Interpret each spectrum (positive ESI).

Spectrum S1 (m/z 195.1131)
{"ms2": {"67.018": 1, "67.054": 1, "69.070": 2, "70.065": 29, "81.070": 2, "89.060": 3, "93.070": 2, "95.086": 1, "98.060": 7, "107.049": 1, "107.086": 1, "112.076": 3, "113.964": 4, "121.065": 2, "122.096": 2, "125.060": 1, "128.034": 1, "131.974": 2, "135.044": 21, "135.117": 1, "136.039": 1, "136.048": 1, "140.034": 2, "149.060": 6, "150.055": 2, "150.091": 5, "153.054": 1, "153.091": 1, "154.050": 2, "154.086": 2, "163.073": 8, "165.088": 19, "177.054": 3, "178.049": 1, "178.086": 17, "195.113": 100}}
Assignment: Tentative composition C10H15N2O2+. Elutes at 0.6 min.
Peaks: m/z 67.018 C4H3O+ | m/z 67.054 C5H7+ | m/z 69.070 C5H9+ | m/z 70.065 C4H8N+ | m/z 81.070 C6H9+ | m/z 93.070 C7H9+ | m/z 98.060 C5H8NO+ loss of C5H7NO | m/z 112.076 C6H10NO+ loss of C4H5NO | m/z 121.065 C8H9O+ loss of C2H6N2O | m/z 122.096 C8H12N+ loss of C2H3NO2 | m/z 135.044 C8H7O2+ loss of C2H8N2 | m/z 136.039 C7H6NO2+ loss of C3H9N | m/z 149.060 C9H9O2+ loss of CH6N2 | m/z 150.055 C8H8NO2+ loss of C2H7N | m/z 150.091 C9H12NO+ loss of CH3NO | m/z 153.091 C9H13O2+ loss of CH2N2 | m/z 154.086 C8H12NO2+ loss of C2H3N | m/z 178.086 C10H12NO2+ loss of NH3 | m/z 195.113 C10H15N2O2+ precursor
Possible structures for C10H14N2O2 [M+H]+ (probability): 0.22 O=C1C2CCCN2C(=O)C2CCCN12 | 0.05 C=CCC1NC(=O)C2CCCN2C1=O | 0.73 something else

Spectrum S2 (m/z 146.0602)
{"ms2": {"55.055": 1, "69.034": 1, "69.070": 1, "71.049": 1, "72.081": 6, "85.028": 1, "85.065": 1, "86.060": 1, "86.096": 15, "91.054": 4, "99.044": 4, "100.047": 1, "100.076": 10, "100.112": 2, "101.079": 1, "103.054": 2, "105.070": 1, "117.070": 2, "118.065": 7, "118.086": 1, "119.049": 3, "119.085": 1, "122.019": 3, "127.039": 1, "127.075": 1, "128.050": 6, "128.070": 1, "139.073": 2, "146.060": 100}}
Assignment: Ion formula C9H8NO+; adduct and structure open. A better scan would help confirm this. Elutes at 0.6 min.

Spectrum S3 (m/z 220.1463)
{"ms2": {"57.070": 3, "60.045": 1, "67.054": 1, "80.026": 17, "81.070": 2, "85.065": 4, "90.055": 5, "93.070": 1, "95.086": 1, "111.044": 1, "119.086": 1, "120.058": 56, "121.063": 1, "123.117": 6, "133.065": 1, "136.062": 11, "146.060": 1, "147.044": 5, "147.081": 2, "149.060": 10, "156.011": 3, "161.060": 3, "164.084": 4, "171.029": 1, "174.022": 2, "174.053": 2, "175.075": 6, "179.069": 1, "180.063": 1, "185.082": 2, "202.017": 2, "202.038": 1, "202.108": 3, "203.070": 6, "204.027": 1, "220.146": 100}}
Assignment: Likely formula C11H22ClNO ([M+H]+, ion C11H23ClNO+). Elutes at 0.6 min.
Peaks: m/z 57.070 C4H9+ | m/z 80.026 C2H7ClN+ | m/z 85.065 C5H9O+ | m/z 120.058 C5H11ClN+ | m/z 123.117 C9H15+ loss of C2H8ClNO | m/z 164.084 C7H15ClNO+ loss of C4H8 | m/z 220.146 C11H23ClNO+ precursor
Possible structures for C11H22ClNO [M+H]+ (probability): 0.21 CC1(C)CC(O)CC(C)(C)N1CCCl (in silico) | 0.79 something else

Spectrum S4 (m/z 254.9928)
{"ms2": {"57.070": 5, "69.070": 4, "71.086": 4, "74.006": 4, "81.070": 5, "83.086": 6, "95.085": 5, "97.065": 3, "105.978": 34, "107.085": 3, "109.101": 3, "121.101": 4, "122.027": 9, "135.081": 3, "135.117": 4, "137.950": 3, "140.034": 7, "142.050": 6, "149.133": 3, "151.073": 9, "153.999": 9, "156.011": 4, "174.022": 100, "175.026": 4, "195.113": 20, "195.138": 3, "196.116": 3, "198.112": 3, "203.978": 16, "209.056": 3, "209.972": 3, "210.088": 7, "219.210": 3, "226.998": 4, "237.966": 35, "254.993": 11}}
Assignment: Likely formula C6H10N2O3S3 ([M+H]+, ion C6H11N2O3S3+). Elutes at 0.7 min.
Peaks: m/z 57.070 C4H9+ | m/z 69.070 C5H9+ | m/z 74.006 C2H4NS+ | m/z 81.070 C6H9+ | m/z 83.086 C6H11+ | m/z 105.978 C2H4NS2+ | m/z 122.027 C3H8NO2S+ | m/z 140.034 C6H6NO3+ | m/z 153.999 C3H8NO2S2+ | m/z 174.022 C6H8NO3S+ loss of H3NS2 | m/z 203.978 C6H6NO3S2+ loss of H5NS | m/z 226.998 C5H11N2O2S3+ loss of CO | m/z 237.966 C6H8NO3S3+ loss of NH3 | m/z 254.993 C6H11N2O3S3+ precursor
Possible structures for C6H10N2O3S3 [M+H]+ (probability): 0.11 NC1CSSSCC(C(=O)O)NC1=O (in silico) | 0.89 something else

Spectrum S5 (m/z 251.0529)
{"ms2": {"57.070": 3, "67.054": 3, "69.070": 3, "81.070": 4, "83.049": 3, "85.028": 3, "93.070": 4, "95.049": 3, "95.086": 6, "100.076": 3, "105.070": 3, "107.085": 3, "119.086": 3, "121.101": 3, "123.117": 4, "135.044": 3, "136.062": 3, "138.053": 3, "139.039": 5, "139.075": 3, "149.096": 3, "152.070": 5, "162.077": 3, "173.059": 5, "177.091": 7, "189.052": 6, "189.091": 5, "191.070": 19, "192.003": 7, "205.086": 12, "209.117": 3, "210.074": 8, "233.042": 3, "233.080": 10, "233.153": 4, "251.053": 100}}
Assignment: Likely formula C10H12O6 ([M+Na]+, ion C10H12NaO6+). Elutes at 0.7 min.

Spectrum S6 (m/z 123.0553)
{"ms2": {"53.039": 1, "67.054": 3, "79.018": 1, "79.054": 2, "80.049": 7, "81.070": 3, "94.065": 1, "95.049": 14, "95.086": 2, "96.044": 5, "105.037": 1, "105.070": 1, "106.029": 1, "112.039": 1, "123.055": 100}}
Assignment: Ion formula C6H7N2O+; adduct and structure open. Elutes at 0.7 min.

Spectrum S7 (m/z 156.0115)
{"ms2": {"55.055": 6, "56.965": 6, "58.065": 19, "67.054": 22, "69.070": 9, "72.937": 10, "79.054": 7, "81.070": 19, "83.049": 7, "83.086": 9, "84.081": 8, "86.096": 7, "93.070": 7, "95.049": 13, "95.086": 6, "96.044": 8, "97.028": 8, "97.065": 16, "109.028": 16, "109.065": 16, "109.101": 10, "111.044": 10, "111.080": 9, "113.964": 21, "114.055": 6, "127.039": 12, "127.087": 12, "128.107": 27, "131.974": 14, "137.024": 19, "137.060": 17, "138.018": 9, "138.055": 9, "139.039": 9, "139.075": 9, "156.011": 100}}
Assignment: Ion formula C6H6NO2S+; adduct and structure open. This ion alone may not settle the call. Elutes at 0.7 min.

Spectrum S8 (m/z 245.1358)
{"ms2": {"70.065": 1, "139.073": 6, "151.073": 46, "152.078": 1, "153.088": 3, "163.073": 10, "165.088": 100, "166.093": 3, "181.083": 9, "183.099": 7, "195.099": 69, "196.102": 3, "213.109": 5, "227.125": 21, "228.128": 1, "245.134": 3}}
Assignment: Likely formula C8H16N6O3 ([M+H]+, ion C8H17N6O3+). Elutes at 0.7 min.
Peaks: m/z 163.073 C6H7N6+ loss of C2H10O3 | m/z 165.088 C6H9N6+ loss of C2H8O3 | m/z 181.083 C6H9N6O+ loss of C2H8O2 | m/z 183.099 C6H11N6O+ loss of C2H6O2 | m/z 195.099 C7H11N6O+ loss of CH6O2 | m/z 213.109 C7H13N6O2+ loss of CH4O | m/z 227.125 C8H15N6O2+ loss of H2O | m/z 245.134 C8H17N6O3+ precursor
Possible structures for C8H16N6O3 [M+H]+ (probability): 0.30 COCNc1nc(NCO)nc(NCOC)n1 | 0.18 COCN(COC)c1nc(N)nc(NCO)n1 | 0.52 something else

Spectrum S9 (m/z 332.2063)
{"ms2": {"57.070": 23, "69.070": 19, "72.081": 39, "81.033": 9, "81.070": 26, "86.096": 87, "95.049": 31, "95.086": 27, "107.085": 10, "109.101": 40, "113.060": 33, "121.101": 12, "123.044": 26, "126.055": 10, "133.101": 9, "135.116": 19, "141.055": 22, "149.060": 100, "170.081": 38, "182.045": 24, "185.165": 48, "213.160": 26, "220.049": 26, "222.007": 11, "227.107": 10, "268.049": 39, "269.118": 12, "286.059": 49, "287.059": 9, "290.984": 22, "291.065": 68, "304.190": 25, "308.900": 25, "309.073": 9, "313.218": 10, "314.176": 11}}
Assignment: Tentative composition C16H30NO6+. A better scan would help confirm this. Elutes at 0.7 min.
Peaks: m/z 57.070 C4H9+ | m/z 69.070 C5H9+ | m/z 72.081 C4H10N+ | m/z 81.033 C5H5O+ | m/z 81.070 C6H9+ | m/z 86.096 C5H12N+ | m/z 95.049 C6H7O+ | m/z 95.086 C7H11+ | m/z 107.085 C8H11+ | m/z 109.101 C8H13+ | m/z 113.060 C6H9O2+ | m/z 121.101 C9H13+ | m/z 123.044 C7H7O2+ | m/z 126.055 C6H8NO2+ | m/z 133.101 C10H13+ | m/z 135.116 C10H15+ | m/z 141.055 C7H9O3+ | m/z 149.060 C9H9O2+ | m/z 170.081 C8H12NO3+ | m/z 182.045 C8H8NO4+

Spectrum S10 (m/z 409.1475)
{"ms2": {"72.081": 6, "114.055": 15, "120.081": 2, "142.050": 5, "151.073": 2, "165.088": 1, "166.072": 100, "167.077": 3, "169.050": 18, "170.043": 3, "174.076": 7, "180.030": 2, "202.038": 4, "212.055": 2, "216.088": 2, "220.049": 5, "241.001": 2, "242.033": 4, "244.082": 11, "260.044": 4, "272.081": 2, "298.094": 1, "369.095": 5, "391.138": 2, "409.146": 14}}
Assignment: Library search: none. No confident formula. Low-mass fragments fit 174.076 C7H12NO4+, 169.050 C8H9O4+, 166.072 C6H8N5O+, 114.055 C5H8NO2+, 72.081 C4H10N+. Elutes at 0.7 min.

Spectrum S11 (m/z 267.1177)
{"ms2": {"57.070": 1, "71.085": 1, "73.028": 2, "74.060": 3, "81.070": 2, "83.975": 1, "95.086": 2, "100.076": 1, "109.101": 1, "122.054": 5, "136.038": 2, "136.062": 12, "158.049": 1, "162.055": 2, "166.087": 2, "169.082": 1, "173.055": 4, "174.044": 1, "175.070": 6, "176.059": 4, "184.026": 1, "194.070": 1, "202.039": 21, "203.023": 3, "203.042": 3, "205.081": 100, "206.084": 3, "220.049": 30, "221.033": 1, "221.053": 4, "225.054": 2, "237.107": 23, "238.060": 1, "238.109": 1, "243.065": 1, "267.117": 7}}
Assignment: Likely formula C8H16N6O3 ([M+Na]+, ion C8H16N6NaO3+). Elutes at 0.7 min.
Peaks: m/z 136.062 C5H6N5+ | m/z 205.081 C6H10N6NaO+ loss of C2H6O2 | m/z 237.107 C7H14N6NaO2+ loss of CH2O | m/z 267.117 C8H16N6NaO3+ precursor
Possible structures for C8H16N6O3 [M+Na]+ (probability): 0.47 COCN(COC)c1nc(N)nc(NCO)n1 | 0.10 COCNc1nc(NCO)nc(NCOC)n1 | 0.05 COCNc1nc(N)nc(N(CO)COC)n1 | 0.38 something else

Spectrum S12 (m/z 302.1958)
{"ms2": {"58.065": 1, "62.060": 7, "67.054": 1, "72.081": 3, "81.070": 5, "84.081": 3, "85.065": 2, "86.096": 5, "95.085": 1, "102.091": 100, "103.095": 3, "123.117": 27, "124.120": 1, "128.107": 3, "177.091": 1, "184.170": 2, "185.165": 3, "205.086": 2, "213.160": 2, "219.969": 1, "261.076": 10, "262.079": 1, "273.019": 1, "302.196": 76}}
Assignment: [M+H]+ of C15H27NO5; best candidate, uncertain: CC1(C)CC(OC(=O)CCC(=O)O)CC(C)(C)N1CCO. Elutes at 0.7 min.
Peaks: m/z 62.060 C2H8NO+ | m/z 81.070 C6H9+ | m/z 86.096 C5H12N+ | m/z 102.091 C5H12NO+ | m/z 123.117 C9H15+ | m/z 302.196 C15H28NO5+ precursor
Possible structures for C15H27NO5 [M+H]+ (probability): 0.64 CC1(C)CC(OC(=O)CCC(=O)O)CC(C)(C)N1CCO | 0.05 CC1(C)CC(O)CC(C)(C)N1CCOC(=O)CCC(=O)O | 0.04 CCON1C(C)(C)CC(OC(=O)CCC(=O)O)CC1(C)C | 0.03 CC(O)N1C(C)(C)CC(OC(=O)CCC(=O)O)CC1(C)C | 0.24 something else

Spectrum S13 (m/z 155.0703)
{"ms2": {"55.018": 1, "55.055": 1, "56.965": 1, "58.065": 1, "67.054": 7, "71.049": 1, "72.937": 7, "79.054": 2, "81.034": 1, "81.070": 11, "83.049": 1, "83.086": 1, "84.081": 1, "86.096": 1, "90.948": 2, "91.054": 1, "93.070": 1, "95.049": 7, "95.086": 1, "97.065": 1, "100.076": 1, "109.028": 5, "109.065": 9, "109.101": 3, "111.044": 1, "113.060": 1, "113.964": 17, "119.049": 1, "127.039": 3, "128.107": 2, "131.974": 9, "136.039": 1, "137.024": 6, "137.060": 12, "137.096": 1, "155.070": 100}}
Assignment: Likely formula C8H10O3 ([M+H]+, ion C8H11O3+). Elutes at 0.8 min.
Peaks: m/z 55.018 C3H3O+ | m/z 55.055 C4H7+ | m/z 67.054 C5H7+ loss of C3H4O3 | m/z 71.049 C4H7O+ loss of C4H4O2 | m/z 79.054 C6H7+ loss of C2H4O3 | m/z 81.034 C5H5O+ loss of C3H6O2 | m/z 81.070 C6H9+ loss of C2H2O3 | m/z 83.086 C6H11+ loss of C2O3 | m/z 91.054 C7H7+ loss of CH2O2 + H2O | m/z 93.070 C7H9+ loss of CH2O3 | m/z 95.049 C6H7O+ loss of C2H4O2 | m/z 97.065 C6H9O+ loss of C2H2O2 | m/z 109.028 C6H5O2+ loss of C2H6O | m/z 109.065 C7H9O+ loss of CH2O2 | m/z 111.044 C6H7O2+ loss of C2H4O | m/z 113.060 C6H9O2+ loss of C2H2O | m/z 119.049 C8H7O+ loss of 2 H2O | m/z 127.039 C6H7O3+ loss of C2H4 | m/z 137.060 C8H9O2+ loss of H2O | m/z 155.070 C8H11O3+ precursor

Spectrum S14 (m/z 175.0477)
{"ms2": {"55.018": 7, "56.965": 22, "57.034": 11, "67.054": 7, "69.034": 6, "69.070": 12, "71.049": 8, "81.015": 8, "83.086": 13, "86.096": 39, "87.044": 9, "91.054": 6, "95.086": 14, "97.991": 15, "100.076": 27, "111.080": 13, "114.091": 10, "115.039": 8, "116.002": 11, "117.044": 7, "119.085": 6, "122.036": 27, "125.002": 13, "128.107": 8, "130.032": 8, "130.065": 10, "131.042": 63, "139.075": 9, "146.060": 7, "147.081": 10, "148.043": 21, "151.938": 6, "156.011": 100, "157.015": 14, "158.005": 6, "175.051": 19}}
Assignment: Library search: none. No confident formula. Low-mass fragments fit 115.039 C5H7O3+, 71.049 C4H7O+, 69.034 C4H5O+, 67.054 C5H7+, 57.034 C3H5O+, 55.018 C3H3O+. Elutes at 0.8 min.

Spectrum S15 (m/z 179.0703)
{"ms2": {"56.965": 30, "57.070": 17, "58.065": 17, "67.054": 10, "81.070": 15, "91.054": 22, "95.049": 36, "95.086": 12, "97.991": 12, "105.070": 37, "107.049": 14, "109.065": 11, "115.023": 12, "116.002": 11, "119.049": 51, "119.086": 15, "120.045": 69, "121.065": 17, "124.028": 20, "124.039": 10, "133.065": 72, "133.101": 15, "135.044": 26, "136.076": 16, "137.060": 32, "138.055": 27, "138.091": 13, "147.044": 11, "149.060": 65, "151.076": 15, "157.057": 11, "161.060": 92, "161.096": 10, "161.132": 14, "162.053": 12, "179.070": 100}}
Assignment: Likely formula C10H10O3 ([M+H]+, ion C10H11O3+). Elutes at 0.8 min.
Peaks: m/z 67.054 C5H7+ | m/z 81.070 C6H9+ loss of C4H2O3 | m/z 91.054 C7H7+ loss of C3H4O3 | m/z 95.049 C6H7O+ loss of C4H4O2 | m/z 95.086 C7H11+ loss of C3O3 | m/z 105.070 C8H9+ loss of C2H2O3 | m/z 107.049 C7H7O+ loss of C3H4O2 | m/z 109.065 C7H9O+ loss of C3H2O2 | m/z 119.049 C8H7O+ loss of C2H4O2 | m/z 121.065 C8H9O+ loss of C2H2O2 | m/z 133.065 C9H9O+ loss of CH2O2 | m/z 135.044 C8H7O2+ loss of C2H4O | m/z 137.060 C8H9O2+ loss of C2H2O | m/z 147.044 C9H7O2+ loss of CH4O | m/z 149.060 C9H9O2+ loss of CH2O | m/z 151.076 C9H11O2+ loss of CO | m/z 161.060 C10H9O2+ loss of H2O | m/z 179.070 C10H11O3+ precursor

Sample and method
Sample origin: Alternaria
MS platform: Q Exactive
Time: 3 weeks
Method: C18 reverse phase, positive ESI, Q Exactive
Material: fungal culture extract
Extract: ethyl acetate
Project: Chemical and Genetic Fungal Diversity
Accession: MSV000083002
